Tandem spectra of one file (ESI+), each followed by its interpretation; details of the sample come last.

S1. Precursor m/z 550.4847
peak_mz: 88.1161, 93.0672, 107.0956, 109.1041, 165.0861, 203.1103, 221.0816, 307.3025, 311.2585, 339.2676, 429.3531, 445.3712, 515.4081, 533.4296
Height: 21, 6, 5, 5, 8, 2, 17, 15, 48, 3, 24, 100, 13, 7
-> Formula candidates: C34H64NO4+, score 0.09. Observed at 5.9 min.

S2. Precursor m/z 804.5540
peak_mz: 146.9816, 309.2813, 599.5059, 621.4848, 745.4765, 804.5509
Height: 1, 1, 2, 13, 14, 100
ann: C2H5NaO4P+, C20H37O2+, -, -, C41H71NaO8P+, C44H80NNaO8P+ precursor
-> Ion C44H80NNaO8P+, likely [M+Na]+ of C44H80NO8P; structure open. Likely class: Glycerophospholipids. Observed at 5.9 min.

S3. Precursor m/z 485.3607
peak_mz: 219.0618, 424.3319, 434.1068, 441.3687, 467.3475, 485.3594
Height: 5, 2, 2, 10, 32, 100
ann: C10H12NaO4+, -, -, C28H50NaO2+, C29H48NaO3+, C29H50NaO4+ precursor
-> Ion C29H50NaO4+, likely [M+Na]+ of C29H50O4; structure open. Observed at 5.9 min.
Structure candidates for C29H50O4 [M+Na]+, most likely first: Cc1c(C)c2c(c(C(O)O)c1O)CCC(C)(CCCC(C)CCCC(C)CCCC(C)C)O2, p=7%; CC1=C(CCC(C)(O)CCCC(C)CCCC(C)CCCC(C)C)C(=O)C2(C)OC2(C)C1=O, p=3%; Alpha-Tocospiro A, CC(=O)C1(O)C(C)=C(C)C(=O)C12CCC(C)(CCCC(C)CCCC(C)CCCC(C)C)O2, p=3%; other, p=87%

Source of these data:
Run type: pooled QC
Method: positive ion mode
Project: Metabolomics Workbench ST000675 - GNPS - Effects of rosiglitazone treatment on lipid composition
